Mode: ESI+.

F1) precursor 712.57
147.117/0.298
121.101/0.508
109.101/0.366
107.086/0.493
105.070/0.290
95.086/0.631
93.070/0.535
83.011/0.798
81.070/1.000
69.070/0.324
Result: Low-mass fragments fit 147.117 C11H15+, 109.101 C8H13+, 107.086 C8H11+, 105.070 C8H9+, 95.086 C7H11+, 93.070 C7H9+, 81.070 C6H9+, 69.070 C5H9+. Observed at 10.4 min.

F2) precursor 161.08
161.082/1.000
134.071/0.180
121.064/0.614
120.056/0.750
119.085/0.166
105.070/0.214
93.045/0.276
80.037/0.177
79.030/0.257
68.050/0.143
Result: Low-mass fragments fit 134.071 C7H8N3+, 93.045 C5H5N2+, 79.030 C4H3N2+, 68.050 C4H6N+. Observed at 10.4 min.

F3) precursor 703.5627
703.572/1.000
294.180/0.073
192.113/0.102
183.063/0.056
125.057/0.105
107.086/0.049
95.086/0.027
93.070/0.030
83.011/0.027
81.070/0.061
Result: Low-mass fragments fit 107.086 C8H11+, 95.086 C7H11+, 93.070 C7H9+, 81.070 C6H9+. Observed at 10.4 min.

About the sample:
Organism or sample type: Euphorbiaceae
MS platform: Q-Exactive Plus
Preparation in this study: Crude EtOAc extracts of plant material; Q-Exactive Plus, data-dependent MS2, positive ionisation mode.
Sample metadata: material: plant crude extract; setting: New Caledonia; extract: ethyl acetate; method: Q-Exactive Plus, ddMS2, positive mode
Project: New Caledonian Euphorbiaceae part1
